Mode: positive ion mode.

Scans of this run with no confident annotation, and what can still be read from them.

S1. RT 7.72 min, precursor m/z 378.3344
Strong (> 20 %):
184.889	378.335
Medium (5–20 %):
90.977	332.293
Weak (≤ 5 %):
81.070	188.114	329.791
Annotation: Best ion formula, uncertain: C24H44NO2+. A better scan would help confirm this.

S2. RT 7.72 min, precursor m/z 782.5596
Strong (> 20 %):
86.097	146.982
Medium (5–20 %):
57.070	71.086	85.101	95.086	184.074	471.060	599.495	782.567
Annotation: By mass alone: 95.086 C7H11+, 86.097 C5H12N+, 85.101 C6H13+, 71.086 C5H11+, 57.070 C4H9+.

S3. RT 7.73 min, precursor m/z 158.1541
Strong (> 20 %):
90.977	102.091 [C5H12NO+ (loss of C4H8)]	158.154 [C9H20NO+ precursor]
Medium (5–20 %):
57.070 [C4H9+]	112.112 [C7H14N+ (loss of C2H6O)]	117.960
Weak (≤ 5 %):
55.935	64.978	128.951	135.971
Annotation: Ion C9H20NO+, likely [M+H]+ of C9H19NO; structure open. (p = 0.89)
